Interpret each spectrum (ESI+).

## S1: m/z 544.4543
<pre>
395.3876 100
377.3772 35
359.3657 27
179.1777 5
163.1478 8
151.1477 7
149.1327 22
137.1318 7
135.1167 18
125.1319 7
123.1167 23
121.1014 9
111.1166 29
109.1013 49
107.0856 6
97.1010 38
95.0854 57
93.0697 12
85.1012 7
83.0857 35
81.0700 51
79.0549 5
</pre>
Small ions: 163.1478 C12H19+, 151.1477 C11H19+, 149.1327 C11H17+, 135.1167 C10H15+, 125.1319 C9H17+, 123.1167 C9H15+, 121.1014 C9H13+, 111.1166 C8H15+, 109.1013 C8H13+, 107.0856 C8H11+, 97.1010 C7H13+, 95.0854 C7H11+, 93.0697 C7H9+, 85.1012 C6H13+, 83.0857 C6H11+, 81.0700 C6H9+. tR 502 s.

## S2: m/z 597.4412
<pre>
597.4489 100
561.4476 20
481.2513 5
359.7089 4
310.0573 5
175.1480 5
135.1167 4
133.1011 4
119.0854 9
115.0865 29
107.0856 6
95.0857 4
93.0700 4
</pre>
Small ions: 135.1167 C10H15+, 133.1011 C10H13+, 119.0854 C9H11+, 115.0865 C5H11N2O+, 107.0856 C8H11+, 95.0857 C7H11+, 93.0700 C7H9+. tR 569 s.

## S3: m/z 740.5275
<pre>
740.5266 100 (C39H75NNaO10+ (precursor))
592.4874 4
550.4797 41 (C32H65NNaO4+)
478.6718 4
236.1490 9 (C10H22NO5+)
112.8906 3
</pre>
Tentatively CCCCCCCCCCCCCCCC(O)C(COC1OC(C(=O)O)C(O)C(O)C1O)NC(=O)C(O)CCCCCCCCCCCCC or a related isomer (C39H75NO10, [M+Na]+). Class: Sphingolipids. Another ion of the same compound would help confirm this. Confidence 0.52. tR 549 s.

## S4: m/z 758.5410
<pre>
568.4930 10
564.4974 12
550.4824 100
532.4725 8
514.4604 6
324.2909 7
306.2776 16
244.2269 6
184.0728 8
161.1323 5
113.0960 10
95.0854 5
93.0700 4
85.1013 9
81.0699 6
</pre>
Candidate ion formulas, none certain: C41H76NO11+ 0.59. The first would be C41H75NO11 as [M+H]+. Assuming C41H76NO11+: peaks explained: 568.4930 C34H66NO5+, 564.4974 C35H66NO4+, 550.4824 C34H64NO4+, 532.4725 C34H62NO3+, 514.4604 C34H60NO2+, 244.2269 C14H30NO2+, 161.1323 C12H17+, 113.0960 C7H13O+, 95.0854 C7H11+, 93.0700 C7H9+, 85.1013 C6H13+, 81.0699 C6H9+. tR 426 s.

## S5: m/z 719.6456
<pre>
360.3259 100 (C24H42NO+)
122.0964 44 (C8H12N+)
105.0698 45 (C8H9+)
</pre>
Likely formula C24H41NO ([2M+H]+, ion C48H83N2O2+). Class: Fatty Acyls. Another ion of the same compound would help confirm this. Confidence 0.84. tR 506 s.

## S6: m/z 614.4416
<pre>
614.4426 100 (C32H65NNaO6S+ (precursor))
596.4312 43 (C32H63NNaO5S+ loss of H2O)
578.4180 11
516.4744 16 (C32H63NNaO2+ loss of H2O4S)
474.8095 5
428.9607 5
398.2334 16 (C19H37NNaO4S+)
374.2340 33 (C17H37NNaO4S+)
356.2231 24 (C17H35NNaO3S+)
339.1964 11 (C17H32NaO3S+)
280.2240 32 (C15H31NNaO2+)
250.8578 5
104.9615 11 (H2NaO3S+)
82.0266 4 (C2H5NNaO+)
</pre>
Tentative composition C32H65NNaO6S+. Confidence 0.54. tR 532 s.
Possible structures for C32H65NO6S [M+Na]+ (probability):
19% CC(C)CCCCCCCCCCCC(O)C(CS(=O)(=O)O)NC(=O)C(O)CCCCCCCCCCC(C)C
81% something else

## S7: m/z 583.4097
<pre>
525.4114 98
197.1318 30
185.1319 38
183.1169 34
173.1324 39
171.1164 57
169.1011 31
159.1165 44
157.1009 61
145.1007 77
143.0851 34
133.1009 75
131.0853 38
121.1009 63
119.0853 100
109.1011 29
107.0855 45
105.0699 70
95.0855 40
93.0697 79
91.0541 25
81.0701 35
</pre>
Small ions: 173.1324 C13H17+, 171.1164 C13H15+, 169.1011 C13H13+, 159.1165 C12H15+, 157.1009 C12H13+, 145.1007 C11H13+, 143.0851 C11H11+, 133.1009 C10H13+, 131.0853 C10H11+, 121.1009 C9H13+, 119.0853 C9H11+, 109.1011 C8H13+, 107.0855 C8H11+, 105.0699 C8H9+, 95.0855 C7H11+, 93.0697 C7H9+, 91.0541 C7H7+, 81.0701 C6H9+. tR 422 s.

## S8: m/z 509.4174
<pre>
509.4171 100 (C29H58NaO5+ (precursor))
451.3749 20 (C26H52NaO4+ loss of C3H6O)
252.9882 2
115.0390 1 (C5H7O3+)
97.0284 24 (C5H5O2+)
</pre>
Likely formula C29H58O5 ([M+Na]+, ion C29H58NaO5+). Another ion of the same compound would help confirm this. Confidence 0.78. tR 461 s.

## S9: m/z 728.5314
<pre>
552.4987 17 (C34H66NO4+)
534.4875 100 (C34H64NO3+)
516.4749 9
310.3105 19 (C20H40NO+)
292.2991 27 (C20H38N+)
197.1897 4 (C13H25O+)
123.1165 5 (C9H15+)
109.1011 11 (C8H13+)
97.1012 6 (C7H13+)
95.0854 17 (C7H11+)
83.0857 6 (C6H11+)
81.0700 9 (C6H9+)
</pre>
Tentative composition C40H74NO10+. Confidence 0.64. tR 500 s.

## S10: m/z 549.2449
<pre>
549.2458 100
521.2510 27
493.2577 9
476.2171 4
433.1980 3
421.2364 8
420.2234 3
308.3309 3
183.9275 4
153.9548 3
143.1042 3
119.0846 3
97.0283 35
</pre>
Neutral losses: CO to 521.2510. Small ions: 97.0283 C5H5O2+. tR 406 s.

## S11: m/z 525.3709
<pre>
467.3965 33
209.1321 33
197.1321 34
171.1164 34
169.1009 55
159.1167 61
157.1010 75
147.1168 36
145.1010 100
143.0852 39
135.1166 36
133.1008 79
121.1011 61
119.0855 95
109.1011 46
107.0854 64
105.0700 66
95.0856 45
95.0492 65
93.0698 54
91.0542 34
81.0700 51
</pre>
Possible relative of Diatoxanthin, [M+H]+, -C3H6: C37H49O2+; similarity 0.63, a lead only. Candidate ion formulas, none certain: C37H49O2+ 0.32. Small ions: 171.1164 C13H15+, 169.1009 C13H13+, 159.1167 C12H15+, 157.1010 C12H13+, 147.1168 C11H15+, 145.1010 C11H13+, 143.0852 C11H11+, 135.1166 C10H15+, 133.1008 C10H13+, 121.1011 C9H13+, 119.0855 C9H11+, 109.1011 C8H13+, 107.0854 C8H11+, 105.0700 C8H9+, 95.0856 C7H11+, 95.0492 C6H7O+, 93.0698 C7H9+, 91.0542 C7H7+, 81.0700 C6H9+. tR 529 s.

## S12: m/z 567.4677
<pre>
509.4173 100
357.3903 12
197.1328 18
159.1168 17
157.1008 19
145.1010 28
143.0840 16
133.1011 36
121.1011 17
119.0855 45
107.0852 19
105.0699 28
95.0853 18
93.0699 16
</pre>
Small ions: 159.1168 C12H15+, 157.1008 C12H13+, 145.1010 C11H13+, 133.1011 C10H13+, 121.1011 C9H13+, 119.0855 C9H11+, 107.0852 C8H11+, 105.0699 C8H9+, 95.0853 C7H11+, 93.0699 C7H9+. tR 459 s.

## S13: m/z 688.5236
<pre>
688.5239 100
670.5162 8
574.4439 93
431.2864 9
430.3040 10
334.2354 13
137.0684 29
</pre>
Candidate ion formulas, none certain: C38H71N3NaO6+ 0.10. tR 543 s.

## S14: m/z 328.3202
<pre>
328.3203 57 (C20H42NO2+ (precursor))
310.3096 24 (C20H40NO+ loss of H2O)
95.0853 6 (C7H11+)
90.0913 100 (C4H12NO+)
85.1014 6 (C6H13+)
</pre>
Likely NAE 18:0, CCCCCCCCCCCCCCCCCC(=O)NCCO or a close isomer (C20H41NO2, [M+H]+). Confidence 0.80. tR 374 s.

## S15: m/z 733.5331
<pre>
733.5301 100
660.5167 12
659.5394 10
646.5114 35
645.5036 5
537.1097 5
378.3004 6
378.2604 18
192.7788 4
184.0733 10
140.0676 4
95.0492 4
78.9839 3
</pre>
Candidate ion formulas, none certain: C40H74N2NaO8+ 0.24. Small ions: 95.0492 C6H7O+. tR 463 s.

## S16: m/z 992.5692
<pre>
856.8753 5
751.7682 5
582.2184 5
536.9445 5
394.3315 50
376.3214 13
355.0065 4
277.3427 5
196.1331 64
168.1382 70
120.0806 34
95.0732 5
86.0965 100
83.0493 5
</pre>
Small ions: 168.1382 C10H18NO+, 120.0806 C8H10N+, 86.0965 C5H12N+, 83.0493 C5H7O+. tR 374 s.

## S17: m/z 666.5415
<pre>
666.5414 56 (C38H72N3O6+ (precursor))
426.3325 11 (C23H44N3O4+)
355.2950 7 (C20H39N2O3+)
294.2433 4 (C18H32NO2+)
266.2480 5 (C17H32NO+)
237.2215 10 (C16H29O+)
172.1079 12 (C7H14N3O2+)
133.0971 23 (C5H13N2O2+)
127.0867 5 (C6H11N2O+)
116.0706 36 (C5H10NO2+)
115.0866 100 (C5H11N2O+)
</pre>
Tentative composition C38H72N3O6+. Confidence 0.61. tR 546 s.

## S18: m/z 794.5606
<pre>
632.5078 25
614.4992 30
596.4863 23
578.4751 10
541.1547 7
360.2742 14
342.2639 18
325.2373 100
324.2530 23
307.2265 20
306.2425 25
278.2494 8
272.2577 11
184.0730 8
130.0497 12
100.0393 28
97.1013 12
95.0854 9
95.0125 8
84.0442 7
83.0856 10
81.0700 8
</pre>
Neutral losses: C6H10O5 to 632.5078. Small ions: 130.0497 C5H8NO3+, 100.0393 C4H6NO2+, 97.1013 C7H13+, 95.0854 C7H11+, 95.0125 C5H3O2+, 84.0442 C4H6NO+, 83.0856 C6H11+, 81.0700 C6H9+. tR 490 s.

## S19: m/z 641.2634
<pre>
641.2617 55 (C35H37N4O8+ (precursor))
633.1823 7
623.2506 14 (C35H35N4O7+ loss of H2O)
609.2346 14 (C34H33N4O7+ loss of CH4O)
581.2408 9
563.2294 9 (C33H31N4O5+ loss of C2H6O3)
554.2510 100
553.2466 21 (C34H35NO6+•)
549.2136 10 (C32H29N4O5+ loss of C3H8O3)
539.2310 19 (C33H33NO6+•)
525.2498 13
495.2392 21
481.8040 6
481.2238 16 (C29H29N4O3+)
390.1868 7
282.1231 7 (C16H16N3O2+)
216.8571 6
171.9604 6
170.8201 6
133.1018 6 (C10H13+)
87.0949 5
</pre>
Likely formula C35H36N4O8 ([M+H]+, ion C35H37N4O8+). Confidence 0.95. tR 389 s.

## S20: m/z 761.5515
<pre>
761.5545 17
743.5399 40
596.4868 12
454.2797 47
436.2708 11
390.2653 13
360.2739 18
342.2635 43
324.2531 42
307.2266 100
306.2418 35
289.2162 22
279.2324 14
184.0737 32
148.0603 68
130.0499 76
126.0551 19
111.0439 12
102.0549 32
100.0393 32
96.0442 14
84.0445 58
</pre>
Neutral losses: H2O to 743.5399. Small ions: 148.0603 C5H10NO4+, 130.0499 C5H8NO3+, 126.0551 C6H8NO2+, 111.0439 C6H7O2+, 102.0549 C4H8NO2+, 100.0393 C4H6NO2+, 96.0442 C5H6NO+, 84.0445 C4H6NO+. tR 509 s.

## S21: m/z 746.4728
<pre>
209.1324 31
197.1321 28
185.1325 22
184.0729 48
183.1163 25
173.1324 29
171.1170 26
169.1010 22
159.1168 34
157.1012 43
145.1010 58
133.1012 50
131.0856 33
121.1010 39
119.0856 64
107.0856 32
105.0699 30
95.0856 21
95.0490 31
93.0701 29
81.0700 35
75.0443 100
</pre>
Small ions: 173.1324 C13H17+, 171.1170 C13H15+, 169.1010 C13H13+, 159.1168 C12H15+, 157.1012 C12H13+, 145.1010 C11H13+, 133.1012 C10H13+, 131.0856 C10H11+, 121.1010 C9H13+, 119.0856 C9H11+, 107.0856 C8H11+, 105.0699 C8H9+, 95.0856 C7H11+, 95.0490 C6H7O+, 93.0701 C7H9+, 81.0700 C6H9+, 75.0443 C3H7O2+. tR 408 s.

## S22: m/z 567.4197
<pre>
197.1318 19 (C15H17+)
175.1482 27 (C13H19+)
171.1166 22 (C13H15+)
169.1009 20 (C13H13+)
159.1170 46 (C12H15+)
157.1014 37 (C12H13+)
146.1042 26
145.1012 67 (C11H13+)
143.0851 20 (C11H11+)
140.0680 100
135.1167 22 (C10H15+)
133.1011 50 (C10H13+)
131.0856 23 (C10H11+)
121.1012 24 (C9H13+)
120.0885 32
119.0857 81 (C9H11+)
109.1014 19 (C8H13+)
107.0853 43 (C8H11+)
105.0700 43 (C8H9+)
95.0857 33 (C7H11+)
93.0700 50 (C7H9+)
81.0703 30 (C6H9+)
</pre>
Ion formula C40H55O2+; adduct and structure open. Confidence 1.00. tR 475 s.

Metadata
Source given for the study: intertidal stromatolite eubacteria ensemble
Mass spectrometer: Q Exactive
Preparation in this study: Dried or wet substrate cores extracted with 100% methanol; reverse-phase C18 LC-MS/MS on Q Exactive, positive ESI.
Run details: setting: Lower of pool; method: C18 reverse phase, positive ESI, Q Exactive; extract: methanol (100%); time: day 2; core depth: top; material: stromatolite substrate core
Project: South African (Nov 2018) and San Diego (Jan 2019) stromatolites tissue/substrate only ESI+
